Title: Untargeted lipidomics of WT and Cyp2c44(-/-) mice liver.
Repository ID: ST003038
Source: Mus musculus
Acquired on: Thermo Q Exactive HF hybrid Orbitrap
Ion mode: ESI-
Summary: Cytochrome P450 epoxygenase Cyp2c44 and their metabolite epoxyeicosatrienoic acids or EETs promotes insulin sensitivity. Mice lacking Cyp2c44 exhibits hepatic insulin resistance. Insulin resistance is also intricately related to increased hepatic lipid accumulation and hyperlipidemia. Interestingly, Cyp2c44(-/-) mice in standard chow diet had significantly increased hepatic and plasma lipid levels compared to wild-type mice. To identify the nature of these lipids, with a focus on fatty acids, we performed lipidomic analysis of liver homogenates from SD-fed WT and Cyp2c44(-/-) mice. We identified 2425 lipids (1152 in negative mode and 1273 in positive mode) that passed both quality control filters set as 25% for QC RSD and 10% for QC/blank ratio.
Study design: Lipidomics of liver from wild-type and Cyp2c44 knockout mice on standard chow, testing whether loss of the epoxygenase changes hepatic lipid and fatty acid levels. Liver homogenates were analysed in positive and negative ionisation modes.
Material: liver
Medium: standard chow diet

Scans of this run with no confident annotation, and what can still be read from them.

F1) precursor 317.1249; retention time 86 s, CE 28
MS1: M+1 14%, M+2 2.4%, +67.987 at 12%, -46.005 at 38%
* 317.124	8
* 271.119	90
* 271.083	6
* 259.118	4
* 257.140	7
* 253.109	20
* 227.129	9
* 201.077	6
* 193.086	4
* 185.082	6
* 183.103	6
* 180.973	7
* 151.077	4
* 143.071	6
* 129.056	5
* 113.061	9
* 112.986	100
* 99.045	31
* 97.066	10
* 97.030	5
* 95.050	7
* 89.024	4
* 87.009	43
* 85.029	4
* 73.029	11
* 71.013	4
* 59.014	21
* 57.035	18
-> Ion formula C14H21O8-; adduct and structure open. Another ion of the same compound would help confirm this. (p = 0.97).
Peak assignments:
  m/z 57.035 C3H5O-
  m/z 59.014 C2H3O2-
  m/z 71.013 C3H3O2-
  m/z 73.029 C3H5O2-
  m/z 85.029 C4H5O2-
  m/z 87.009 C3H3O3-
  m/z 89.024 C3H5O3-
  m/z 95.050 C6H7O-
  m/z 97.030 C5H5O2-
  m/z 97.066 C6H9O-
  m/z 99.045 C5H7O2-
  m/z 113.061 C6H9O2-
  m/z 129.056 C6H9O3-
  m/z 143.071 C7H11O3-
  m/z 151.077 C9H11O2-
  m/z 183.103 C10H15O3-
  m/z 185.082 C9H13O4-
  m/z 201.077 C9H13O5-
  m/z 227.129 C12H19O4- loss of C2H2O4
  m/z 253.109 C13H17O5- loss of CH2O2 + H2O
  m/z 259.118 C12H19O6- loss of C2H2O2
  m/z 271.083 C12H15O7- loss of C2H6O
  m/z 271.119 C13H19O6- loss of CH2O2
  m/z 317.124 C14H21O8- (precursor)

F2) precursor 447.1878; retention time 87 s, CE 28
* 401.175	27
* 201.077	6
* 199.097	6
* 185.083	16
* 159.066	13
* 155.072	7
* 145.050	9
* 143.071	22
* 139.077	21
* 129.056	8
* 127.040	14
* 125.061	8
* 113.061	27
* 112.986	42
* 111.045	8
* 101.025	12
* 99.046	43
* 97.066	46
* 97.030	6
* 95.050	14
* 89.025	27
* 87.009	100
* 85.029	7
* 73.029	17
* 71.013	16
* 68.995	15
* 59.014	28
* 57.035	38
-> Best ion formula, uncertain: C20H31O11-. (p = 0.90) The spectrum may be mixed.
Peak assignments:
  m/z 57.035 C3H5O-
  m/z 59.014 C2H3O2-
  m/z 71.013 C3H3O2-
  m/z 73.029 C3H5O2-
  m/z 85.029 C4H5O2-
  m/z 87.009 C3H3O3-
  m/z 89.025 C3H5O3-
  m/z 95.050 C6H7O-
  m/z 97.030 C5H5O2-
  m/z 97.066 C6H9O-
  m/z 99.046 C5H7O2-
  m/z 101.025 C4H5O3-
  m/z 111.045 C6H7O2-
  m/z 113.061 C6H9O2-
  m/z 125.061 C7H9O2-
  m/z 127.040 C6H7O3-
  m/z 129.056 C6H9O3-
  m/z 139.077 C8H11O2-
  m/z 143.071 C7H11O3-
  m/z 145.050 C6H9O4-
  m/z 155.072 C8H11O3-
  m/z 159.066 C7H11O4-
  m/z 185.083 C9H13O4-
  m/z 199.097 C10H15O4-
  m/z 201.077 C9H13O5-

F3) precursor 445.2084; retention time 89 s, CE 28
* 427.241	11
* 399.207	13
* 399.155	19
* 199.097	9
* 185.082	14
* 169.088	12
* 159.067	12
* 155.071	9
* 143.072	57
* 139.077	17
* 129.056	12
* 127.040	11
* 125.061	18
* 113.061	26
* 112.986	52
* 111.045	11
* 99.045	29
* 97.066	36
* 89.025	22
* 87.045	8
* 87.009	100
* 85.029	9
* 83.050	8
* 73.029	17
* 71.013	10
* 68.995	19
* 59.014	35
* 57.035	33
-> Best ion formula, uncertain: C21H33O10-. (p = 0.81) The spectrum may be mixed.
Peak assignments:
  m/z 57.035 C3H5O-
  m/z 59.014 C2H3O2-
  m/z 71.013 C3H3O2-
  m/z 73.029 C3H5O2-
  m/z 83.050 C5H7O-
  m/z 85.029 C4H5O2-
  m/z 87.009 C3H3O3-
  m/z 87.045 C4H7O2-
  m/z 89.025 C3H5O3-
  m/z 97.066 C6H9O-
  m/z 99.045 C5H7O2-
  m/z 111.045 C6H7O2-
  m/z 113.061 C6H9O2-
  m/z 125.061 C7H9O2-
  m/z 127.040 C6H7O3-
  m/z 129.056 C6H9O3-
  m/z 139.077 C8H11O2-
  m/z 143.072 C7H11O3-
  m/z 155.071 C8H11O3-
  m/z 159.067 C7H11O4-
  m/z 169.088 C9H13O3-
  m/z 185.082 C9H13O4-
  m/z 199.097 C10H15O4-

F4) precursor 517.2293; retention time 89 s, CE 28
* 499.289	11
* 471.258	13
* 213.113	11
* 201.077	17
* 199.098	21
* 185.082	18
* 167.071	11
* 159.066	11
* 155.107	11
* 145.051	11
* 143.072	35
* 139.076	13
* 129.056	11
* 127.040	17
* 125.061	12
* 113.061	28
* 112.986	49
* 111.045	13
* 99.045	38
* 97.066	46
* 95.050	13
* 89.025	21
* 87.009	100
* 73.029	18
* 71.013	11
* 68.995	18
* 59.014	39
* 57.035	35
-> Best ion formula, uncertain: C24H37O12-. (p = 0.56) The spectrum may be mixed.
Peak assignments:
  m/z 57.035 C3H5O-
  m/z 59.014 C2H3O2-
  m/z 73.029 C3H5O2-
  m/z 87.009 C3H3O3-
  m/z 89.025 C3H5O3-
  m/z 95.050 C6H7O-
  m/z 97.066 C6H9O-
  m/z 99.045 C5H7O2-
  m/z 111.045 C6H7O2-
  m/z 113.061 C6H9O2-
  m/z 125.061 C7H9O2-
  m/z 127.040 C6H7O3-
  m/z 129.056 C6H9O3-
  m/z 139.076 C8H11O2-
  m/z 143.072 C7H11O3-
  m/z 145.051 C6H9O4-
  m/z 155.107 C9H15O2-
  m/z 159.066 C7H11O4-
  m/z 167.071 C9H11O3-
  m/z 185.082 C9H13O4-
  m/z 199.098 C10H15O4-
  m/z 201.077 C9H13O5-
  m/z 213.113 C11H17O4-

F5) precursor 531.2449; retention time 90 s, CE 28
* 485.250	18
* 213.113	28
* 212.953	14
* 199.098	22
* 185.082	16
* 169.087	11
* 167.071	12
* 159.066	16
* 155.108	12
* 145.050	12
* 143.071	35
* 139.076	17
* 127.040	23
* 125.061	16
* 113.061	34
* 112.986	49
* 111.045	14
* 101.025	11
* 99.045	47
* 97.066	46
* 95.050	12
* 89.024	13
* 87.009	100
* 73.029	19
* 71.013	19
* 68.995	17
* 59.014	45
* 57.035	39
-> Best ion formula, uncertain: C25H39O12-. The call may need more than this one scan. (p = 0.75) The spectrum may be mixed.
Peak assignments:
  m/z 57.035 C3H5O-
  m/z 59.014 C2H3O2-
  m/z 73.029 C3H5O2-
  m/z 87.009 C3H3O3-
  m/z 89.024 C3H5O3-
  m/z 95.050 C6H7O-
  m/z 97.066 C6H9O-
  m/z 99.045 C5H7O2-
  m/z 101.025 C4H5O3-
  m/z 111.045 C6H7O2-
  m/z 113.061 C6H9O2-
  m/z 125.061 C7H9O2-
  m/z 127.040 C6H7O3-
  m/z 139.076 C8H11O2-
  m/z 143.071 C7H11O3-
  m/z 145.050 C6H9O4-
  m/z 155.108 C9H15O2-
  m/z 159.066 C7H11O4-
  m/z 167.071 C9H11O3-
  m/z 169.087 C9H13O3-
  m/z 185.082 C9H13O4-
  m/z 199.098 C10H15O4-
  m/z 212.953 C3HO11-
  m/z 213.113 C11H17O4-

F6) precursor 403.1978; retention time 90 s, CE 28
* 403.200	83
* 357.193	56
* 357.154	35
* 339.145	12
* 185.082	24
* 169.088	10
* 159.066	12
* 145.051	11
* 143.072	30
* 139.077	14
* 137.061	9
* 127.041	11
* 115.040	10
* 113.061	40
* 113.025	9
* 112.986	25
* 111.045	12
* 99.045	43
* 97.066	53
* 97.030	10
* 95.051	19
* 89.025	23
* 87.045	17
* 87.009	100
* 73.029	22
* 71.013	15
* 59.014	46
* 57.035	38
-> Best ion formula, uncertain: C19H31O9-. (p = 0.81) The spectrum may be mixed.
Peak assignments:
  m/z 57.035 C3H5O-
  m/z 59.014 C2H3O2-
  m/z 71.013 C3H3O2-
  m/z 73.029 C3H5O2-
  m/z 87.009 C3H3O3-
  m/z 87.045 C4H7O2-
  m/z 89.025 C3H5O3-
  m/z 95.051 C6H7O-
  m/z 97.030 C5H5O2-
  m/z 97.066 C6H9O-
  m/z 99.045 C5H7O2-
  m/z 111.045 C6H7O2-
  m/z 113.025 C5H5O3-
  m/z 113.061 C6H9O2-
  m/z 115.040 C5H7O3-
  m/z 127.041 C6H7O3-
  m/z 137.061 C8H9O2-
  m/z 139.077 C8H11O2-
  m/z 143.072 C7H11O3-
  m/z 145.051 C6H9O4-
  m/z 159.066 C7H11O4-
  m/z 169.088 C9H13O3-
  m/z 185.082 C9H13O4-
  m/z 339.145 C17H23O7- loss of C2H8O2
  m/z 357.193 C18H29O7- loss of CH2O2
  m/z 403.200 C19H31O9- (precursor)

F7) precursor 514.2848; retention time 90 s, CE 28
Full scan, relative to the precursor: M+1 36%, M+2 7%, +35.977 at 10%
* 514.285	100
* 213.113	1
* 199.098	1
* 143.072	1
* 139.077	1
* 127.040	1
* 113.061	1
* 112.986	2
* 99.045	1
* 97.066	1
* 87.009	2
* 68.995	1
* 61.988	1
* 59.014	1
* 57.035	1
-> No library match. Formula: undetermined. Low-mass fragments fit 143.072 C7H11O3-, 127.040 C6H7O3-, 113.061 C6H9O2-, 99.045 C5H7O2-, 97.066 C6H9O-, 87.009 C3H3O3-, 59.014 C2H3O2-, 57.035 C3H5O-.

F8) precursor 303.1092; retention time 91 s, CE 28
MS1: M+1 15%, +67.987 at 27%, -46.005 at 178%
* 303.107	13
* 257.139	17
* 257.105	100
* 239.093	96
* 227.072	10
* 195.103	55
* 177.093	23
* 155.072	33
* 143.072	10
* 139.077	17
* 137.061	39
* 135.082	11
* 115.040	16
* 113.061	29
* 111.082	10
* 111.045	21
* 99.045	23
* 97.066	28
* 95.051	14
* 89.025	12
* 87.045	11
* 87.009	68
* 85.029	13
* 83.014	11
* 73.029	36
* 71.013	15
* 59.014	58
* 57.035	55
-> Ion formula C13H19O8-; adduct and structure open. (p = 0.99).
Peak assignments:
  m/z 57.035 C3H5O-
  m/z 59.014 C2H3O2-
  m/z 71.013 C3H3O2-
  m/z 73.029 C3H5O2-
  m/z 83.014 C4H3O2-
  m/z 85.029 C4H5O2-
  m/z 87.009 C3H3O3-
  m/z 87.045 C4H7O2-
  m/z 89.025 C3H5O3-
  m/z 95.051 C6H7O-
  m/z 97.066 C6H9O-
  m/z 99.045 C5H7O2-
  m/z 111.045 C6H7O2-
  m/z 111.082 C7H11O-
  m/z 113.061 C6H9O2-
  m/z 115.040 C5H7O3-
  m/z 135.082 C9H11O-
  m/z 137.061 C8H9O2-
  m/z 139.077 C8H11O2-
  m/z 143.072 C7H11O3-
  m/z 155.072 C8H11O3-
  m/z 177.093 C11H13O2-
  m/z 195.103 C11H15O3-
  m/z 239.093 C12H15O5- loss of CH2O2 + H2O
  m/z 303.107 C13H19O8- (precursor)

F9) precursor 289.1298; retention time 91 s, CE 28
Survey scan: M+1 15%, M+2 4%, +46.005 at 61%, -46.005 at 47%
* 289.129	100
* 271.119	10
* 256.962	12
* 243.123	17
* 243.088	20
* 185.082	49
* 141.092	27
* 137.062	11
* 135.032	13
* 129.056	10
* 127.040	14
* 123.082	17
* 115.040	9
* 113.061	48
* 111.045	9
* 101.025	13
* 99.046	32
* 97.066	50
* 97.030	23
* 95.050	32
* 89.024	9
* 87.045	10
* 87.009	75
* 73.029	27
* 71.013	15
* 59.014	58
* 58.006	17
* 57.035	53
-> Best ion formula, uncertain: C13H21O7-. (p = 0.73).
Peak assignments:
  m/z 57.035 C3H5O-
  m/z 59.014 C2H3O2-
  m/z 71.013 C3H3O2-
  m/z 73.029 C3H5O2-
  m/z 87.009 C3H3O3-
  m/z 87.045 C4H7O2-
  m/z 89.024 C3H5O3-
  m/z 95.050 C6H7O-
  m/z 97.030 C5H5O2-
  m/z 97.066 C6H9O-
  m/z 99.046 C5H7O2-
  m/z 101.025 C4H5O3-
  m/z 111.045 C6H7O2-
  m/z 113.061 C6H9O2-
  m/z 115.040 C5H7O3-
  m/z 123.082 C8H11O-
  m/z 127.040 C6H7O3-
  m/z 129.056 C6H9O3-
  m/z 137.062 C8H9O2-
  m/z 141.092 C8H13O2-
  m/z 185.082 C9H13O4-
  m/z 243.088 C11H15O6- loss of C2H6O
  m/z 271.119 C13H19O6- loss of H2O
  m/z 289.129 C13H21O7- (precursor)

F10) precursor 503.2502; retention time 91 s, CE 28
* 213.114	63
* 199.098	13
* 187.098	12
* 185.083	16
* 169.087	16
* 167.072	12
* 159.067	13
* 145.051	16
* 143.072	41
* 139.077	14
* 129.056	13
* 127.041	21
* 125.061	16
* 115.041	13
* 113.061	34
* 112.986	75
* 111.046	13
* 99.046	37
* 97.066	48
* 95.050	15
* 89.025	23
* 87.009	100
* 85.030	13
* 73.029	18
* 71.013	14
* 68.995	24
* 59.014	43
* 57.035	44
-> Best ion formula, uncertain: C24H39O11-. (p = 0.63) The spectrum may be mixed.
Peak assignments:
  m/z 57.035 C3H5O-
  m/z 59.014 C2H3O2-
  m/z 71.013 C3H3O2-
  m/z 73.029 C3H5O2-
  m/z 85.030 C4H5O2-
  m/z 87.009 C3H3O3-
  m/z 89.025 C3H5O3-
  m/z 95.050 C6H7O-
  m/z 97.066 C6H9O-
  m/z 99.046 C5H7O2-
  m/z 111.046 C6H7O2-
  m/z 113.061 C6H9O2-
  m/z 115.041 C5H7O3-
  m/z 125.061 C7H9O2-
  m/z 127.041 C6H7O3-
  m/z 129.056 C6H9O3-
  m/z 139.077 C8H11O2-
  m/z 143.072 C7H11O3-
  m/z 145.051 C6H9O4-
  m/z 159.067 C7H11O4-
  m/z 167.072 C9H11O3-
  m/z 169.087 C9H13O3-
  m/z 185.083 C9H13O4-
  m/z 187.098 C9H15O4-
  m/z 199.098 C10H15O4-
  m/z 213.114 C11H17O4-

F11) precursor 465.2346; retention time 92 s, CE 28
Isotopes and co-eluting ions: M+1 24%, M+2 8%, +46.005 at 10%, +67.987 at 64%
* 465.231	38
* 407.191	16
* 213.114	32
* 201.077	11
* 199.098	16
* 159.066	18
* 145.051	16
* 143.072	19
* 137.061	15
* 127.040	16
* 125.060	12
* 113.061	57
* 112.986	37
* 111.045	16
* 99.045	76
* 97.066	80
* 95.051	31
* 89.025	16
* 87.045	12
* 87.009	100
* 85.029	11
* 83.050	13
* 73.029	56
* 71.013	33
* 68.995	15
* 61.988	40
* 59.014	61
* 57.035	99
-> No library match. Formula: undetermined. Low-mass fragments fit 143.072 C7H11O3-, 127.040 C6H7O3-, 113.061 C6H9O2-, 111.045 C6H7O2-, 99.045 C5H7O2-, 97.066 C6H9O-, 95.051 C6H7O-, 89.025 C3H5O3-, 87.045 C4H7O2-, 87.009 C3H3O3-, 85.029 C4H5O2-, 59.014 C2H3O2-, 57.035 C3H5O-.

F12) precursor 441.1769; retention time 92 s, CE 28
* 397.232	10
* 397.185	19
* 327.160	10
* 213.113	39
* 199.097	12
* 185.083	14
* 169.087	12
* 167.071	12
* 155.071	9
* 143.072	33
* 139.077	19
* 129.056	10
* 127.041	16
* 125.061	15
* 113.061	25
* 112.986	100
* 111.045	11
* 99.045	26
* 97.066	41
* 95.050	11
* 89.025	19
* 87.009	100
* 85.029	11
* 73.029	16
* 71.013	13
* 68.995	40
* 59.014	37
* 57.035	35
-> Best ion formula, uncertain: C19H30NaO10-. Another ion of the same compound would help confirm this. (p = 0.59) The spectrum may be mixed.
Peak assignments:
  m/z 57.035 C3H5O-
  m/z 59.014 C2H3O2-
  m/z 68.995 CH2NaO2-
  m/z 71.013 C3H3O2-
  m/z 73.029 C3H5O2-
  m/z 85.029 C4H5O2-
  m/z 87.009 C3H3O3-
  m/z 89.025 C3H5O3-
  m/z 95.050 C6H7O-
  m/z 97.066 C6H9O-
  m/z 99.045 C5H7O2-
  m/z 111.045 C6H7O2-
  m/z 112.986 C2H2NaO4-
  m/z 113.061 C6H9O2-
  m/z 125.061 C7H9O2-
  m/z 127.041 C6H7O3-
  m/z 129.056 C6H9O3-
  m/z 139.077 C8H11O2-
  m/z 143.072 C7H11O3-
  m/z 155.071 C8H11O3-
  m/z 167.071 C9H11O3-
  m/z 169.087 C9H13O3-
  m/z 213.113 C11H17O4-
  m/z 397.185 C18H30NaO8- loss of CO2

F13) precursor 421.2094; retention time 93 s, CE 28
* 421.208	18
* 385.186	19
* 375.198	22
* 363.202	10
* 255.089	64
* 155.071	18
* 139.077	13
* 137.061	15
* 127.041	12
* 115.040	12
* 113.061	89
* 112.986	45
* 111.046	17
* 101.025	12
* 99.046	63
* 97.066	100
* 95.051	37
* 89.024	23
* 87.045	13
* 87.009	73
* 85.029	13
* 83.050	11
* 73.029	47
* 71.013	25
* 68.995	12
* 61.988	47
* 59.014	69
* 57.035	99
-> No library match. Tentative formulas, best first: C20H29N4O6-, score 0.12. Low-mass fragments fit 155.071 C8H11O3-, 127.041 C6H7O3-, 115.040 C5H7O3-, 113.061 C6H9O2-, 111.046 C6H7O2-, 101.025 C4H5O3-, 99.046 C5H7O2-, 97.066 C6H9O-, 95.051 C6H7O-, 89.024 C3H5O3-, 87.045 C4H7O2-, 87.009 C3H3O3-, 85.029 C4H5O2-, 59.014 C2H3O2-, 57.035 C3H5O-. The spectrum may be mixed.

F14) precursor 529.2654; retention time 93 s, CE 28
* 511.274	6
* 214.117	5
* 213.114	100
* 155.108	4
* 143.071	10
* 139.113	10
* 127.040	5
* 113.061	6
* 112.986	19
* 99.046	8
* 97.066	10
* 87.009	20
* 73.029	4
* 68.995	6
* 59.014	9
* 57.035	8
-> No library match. Formula: undetermined. Low-mass fragments fit 143.071 C7H11O3-, 139.113 C9H15O-, 113.061 C6H9O2-, 99.046 C5H7O2-, 97.066 C6H9O-, 87.009 C3H3O3-, 59.014 C2H3O2-, 57.035 C3H5O-. The spectrum may be mixed.

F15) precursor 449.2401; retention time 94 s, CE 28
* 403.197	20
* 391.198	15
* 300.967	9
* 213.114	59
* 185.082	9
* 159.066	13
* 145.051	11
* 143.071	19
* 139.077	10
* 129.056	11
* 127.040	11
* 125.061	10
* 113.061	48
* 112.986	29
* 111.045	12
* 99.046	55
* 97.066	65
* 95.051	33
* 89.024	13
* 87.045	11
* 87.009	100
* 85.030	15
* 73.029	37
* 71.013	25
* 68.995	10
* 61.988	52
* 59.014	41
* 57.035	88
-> Best ion formula, uncertain: C21H37O10-. The call may need more than this one scan. (p = 0.70) The spectrum may be mixed.
Peak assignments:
  m/z 57.035 C3H5O-
  m/z 59.014 C2H3O2-
  m/z 71.013 C3H3O2-
  m/z 73.029 C3H5O2-
  m/z 85.030 C4H5O2-
  m/z 87.009 C3H3O3-
  m/z 87.045 C4H7O2-
  m/z 89.024 C3H5O3-
  m/z 95.051 C6H7O-
  m/z 97.066 C6H9O-
  m/z 99.046 C5H7O2-
  m/z 111.045 C6H7O2-
  m/z 113.061 C6H9O2-
  m/z 125.061 C7H9O2-
  m/z 127.040 C6H7O3-
  m/z 129.056 C6H9O3-
  m/z 139.077 C8H11O2-
  m/z 143.071 C7H11O3-
  m/z 145.051 C6H9O4-
  m/z 159.066 C7H11O4-
  m/z 185.082 C9H13O4-
  m/z 213.114 C11H17O4-
  m/z 391.198 C18H31O9- loss of C3H6O
  m/z 403.197 C19H31O9- loss of C2H6O

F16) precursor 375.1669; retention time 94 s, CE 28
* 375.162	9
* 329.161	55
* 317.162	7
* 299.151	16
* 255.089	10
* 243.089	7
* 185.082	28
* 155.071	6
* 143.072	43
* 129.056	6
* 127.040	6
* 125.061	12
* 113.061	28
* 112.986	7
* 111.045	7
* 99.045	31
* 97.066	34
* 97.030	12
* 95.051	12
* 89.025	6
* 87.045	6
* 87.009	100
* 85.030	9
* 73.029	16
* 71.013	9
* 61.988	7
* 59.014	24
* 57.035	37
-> Best ion formula, uncertain: C17H27O9-. (p = 0.81) The spectrum may be mixed.
Peak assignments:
  m/z 57.035 C3H5O-
  m/z 59.014 C2H3O2-
  m/z 71.013 C3H3O2-
  m/z 73.029 C3H5O2-
  m/z 85.030 C4H5O2-
  m/z 87.009 C3H3O3-
  m/z 87.045 C4H7O2-
  m/z 89.025 C3H5O3-
  m/z 95.051 C6H7O-
  m/z 97.030 C5H5O2-
  m/z 97.066 C6H9O-
  m/z 99.045 C5H7O2-
  m/z 111.045 C6H7O2-
  m/z 113.061 C6H9O2-
  m/z 125.061 C7H9O2-
  m/z 127.040 C6H7O3-
  m/z 129.056 C6H9O3-
  m/z 143.072 C7H11O3-
  m/z 155.071 C8H11O3-
  m/z 185.082 C9H13O4-
  m/z 243.089 C11H15O6-
  m/z 255.089 C12H15O6-
  m/z 299.151 C15H23O6- loss of C2H4O3
  m/z 317.162 C15H25O7- loss of C2H2O2
  m/z 329.161 C16H25O7- loss of CH2O2

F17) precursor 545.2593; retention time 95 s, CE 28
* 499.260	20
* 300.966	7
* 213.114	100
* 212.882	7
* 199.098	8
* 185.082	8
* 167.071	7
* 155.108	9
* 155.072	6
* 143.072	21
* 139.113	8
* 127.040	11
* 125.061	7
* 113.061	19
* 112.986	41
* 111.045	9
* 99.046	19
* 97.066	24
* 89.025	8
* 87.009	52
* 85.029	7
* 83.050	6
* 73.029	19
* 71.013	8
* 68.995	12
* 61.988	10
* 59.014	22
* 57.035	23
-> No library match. Formula: undetermined. Low-mass fragments fit 155.108 C9H15O2-, 155.072 C8H11O3-, 143.072 C7H11O3-, 139.113 C9H15O-, 127.040 C6H7O3-, 125.061 C7H9O2-, 113.061 C6H9O2-, 111.045 C6H7O2-, 99.046 C5H7O2-, 97.066 C6H9O-, 89.025 C3H5O3-, 87.009 C3H3O3-, 85.029 C4H5O2-, 83.050 C5H7O-, 59.014 C2H3O2-, 57.035 C3H5O-. The spectrum may be mixed.

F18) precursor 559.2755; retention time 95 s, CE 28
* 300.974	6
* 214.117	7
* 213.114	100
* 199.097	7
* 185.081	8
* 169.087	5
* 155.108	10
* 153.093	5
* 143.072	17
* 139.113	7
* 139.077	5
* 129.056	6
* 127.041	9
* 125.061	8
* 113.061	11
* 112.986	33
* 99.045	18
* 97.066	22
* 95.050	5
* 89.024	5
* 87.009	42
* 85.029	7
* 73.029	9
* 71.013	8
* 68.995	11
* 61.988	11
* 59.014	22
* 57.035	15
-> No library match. Formula: undetermined. Low-mass fragments fit 155.108 C9H15O2-, 143.072 C7H11O3-, 139.113 C9H15O-, 129.056 C6H9O3-, 127.041 C6H7O3-, 125.061 C7H9O2-, 113.061 C6H9O2-, 99.045 C5H7O2-, 97.066 C6H9O-, 89.024 C3H5O3-, 87.009 C3H3O3-, 85.029 C4H5O2-, 59.014 C2H3O2-, 57.035 C3H5O-. The spectrum may be mixed.

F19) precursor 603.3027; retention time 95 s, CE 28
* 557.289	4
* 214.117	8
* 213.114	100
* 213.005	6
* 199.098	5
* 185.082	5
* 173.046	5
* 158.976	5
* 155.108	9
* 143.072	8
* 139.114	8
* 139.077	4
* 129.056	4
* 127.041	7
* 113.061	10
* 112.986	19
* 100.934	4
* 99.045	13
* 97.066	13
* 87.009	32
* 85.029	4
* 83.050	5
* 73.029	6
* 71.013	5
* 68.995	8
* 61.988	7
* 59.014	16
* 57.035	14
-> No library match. Formula: undetermined. Low-mass fragments fit 155.108 C9H15O2-, 143.072 C7H11O3-, 139.114 C9H15O-, 113.061 C6H9O2-, 99.045 C5H7O2-, 97.066 C6H9O-, 87.009 C3H3O3-, 83.050 C5H7O-, 59.014 C2H3O2-, 57.035 C3H5O-. The spectrum may be mixed.
